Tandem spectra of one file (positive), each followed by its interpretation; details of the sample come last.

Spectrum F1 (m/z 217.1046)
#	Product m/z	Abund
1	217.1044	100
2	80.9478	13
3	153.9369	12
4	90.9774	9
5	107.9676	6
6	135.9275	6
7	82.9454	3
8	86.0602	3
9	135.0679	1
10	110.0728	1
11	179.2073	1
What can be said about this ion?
Reads as inorganic or metal-containing ion. Estimated probability 0.80. Elutes at 5.7 min.

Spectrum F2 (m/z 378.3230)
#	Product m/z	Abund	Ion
1	73.0292	100	C3H5O2+
2	338.3403	54
3	57.0702	53	C4H9+
4	71.0858	45	C5H11+
5	89.0606	42
6	151.0981	38	C9H13NO+•
7	85.1020	36	C6H13+
8	97.1021	33	C7H13+
9	83.0863	30	C6H11+
10	95.0863	29	C7H11+
11	69.0706	28	C5H9+
12	81.0705	23	C6H9+
13	303.3075	23
14	109.1019	21	C8H13+
15	321.3193	12
16	97.0652	10	C6H9O+
17	55.0549	10	C4H7+
18	121.1021	10	C9H13+
19	111.1180	9
20	135.1179	9	C10H15+
21	179.0940	8
22	67.0548	8	C5H7+
What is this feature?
Tentative composition C20H44NO5+. A better scan would help confirm this. Estimated probability 0.90. Elutes at 5.7 min.

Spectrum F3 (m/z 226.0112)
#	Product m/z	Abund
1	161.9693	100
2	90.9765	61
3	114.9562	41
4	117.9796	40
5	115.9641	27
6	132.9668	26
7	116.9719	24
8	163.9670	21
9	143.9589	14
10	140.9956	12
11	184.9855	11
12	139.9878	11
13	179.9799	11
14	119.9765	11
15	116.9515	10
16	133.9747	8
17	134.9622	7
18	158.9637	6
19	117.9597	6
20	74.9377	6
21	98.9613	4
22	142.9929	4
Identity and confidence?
Reads as inorganic or metal-containing ion. Estimated probability 0.80. Elutes at 5.7 min.

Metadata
Acquired on: Q Exactive
Run type: blank
Method: C18 RP-UHPLC, positive mode, Q Exactive
Title: ONR HumanStudy
